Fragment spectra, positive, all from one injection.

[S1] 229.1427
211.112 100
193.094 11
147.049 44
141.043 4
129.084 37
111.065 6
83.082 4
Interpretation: Best ion formula, uncertain: C12H21O4+. A better scan would help confirm this. Much of the strong signal is not assigned to this ion. Retention time: 7.0 min.

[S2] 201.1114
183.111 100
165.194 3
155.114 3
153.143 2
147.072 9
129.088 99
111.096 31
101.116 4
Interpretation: Best ion formula, uncertain: C10H17O4+. A better scan would help confirm this. Much of the strong signal is not assigned to this ion. Retention time: 7.0 min.

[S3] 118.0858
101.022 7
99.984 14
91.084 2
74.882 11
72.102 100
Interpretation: Best ion formula, uncertain: C5H12NO2+. A better scan would help confirm this. Much of the strong signal is not assigned to this ion. Retention time: 7.0 min.

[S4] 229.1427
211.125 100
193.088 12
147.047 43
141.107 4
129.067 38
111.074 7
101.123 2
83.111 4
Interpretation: Best ion formula, uncertain: C12H21O4+. A better scan would help confirm this. Much of the strong signal is not assigned to this ion. Retention time: 7.0 min.

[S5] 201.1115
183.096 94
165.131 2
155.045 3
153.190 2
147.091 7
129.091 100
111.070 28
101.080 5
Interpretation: Best ion formula, uncertain: C10H17O4+. A better scan would help confirm this. Much of the strong signal is not assigned to this ion. Retention time: 7.0 min.

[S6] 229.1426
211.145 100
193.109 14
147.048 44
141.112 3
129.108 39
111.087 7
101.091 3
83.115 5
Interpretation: Best ion formula, uncertain: C12H21O4+. A better scan would help confirm this. Much of the strong signal is not assigned to this ion. Retention time: 7.1 min.

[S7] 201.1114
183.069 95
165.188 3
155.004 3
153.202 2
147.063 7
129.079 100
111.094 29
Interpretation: Best ion formula, uncertain: C10H17O4+. A better scan would help confirm this. Much of the strong signal is not assigned to this ion. Retention time: 7.1 min.

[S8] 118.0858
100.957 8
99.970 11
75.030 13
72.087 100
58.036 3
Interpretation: Best ion formula, uncertain: C5H12NO2+. Much of the strong signal is not assigned to this ion. Retention time: 7.1 min.

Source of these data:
Organism or sample type: Homo sapiens
MS platform: LTQ Orbitrap Velos (Thermo Scientific)
This injection: material: maternal plasma
Project: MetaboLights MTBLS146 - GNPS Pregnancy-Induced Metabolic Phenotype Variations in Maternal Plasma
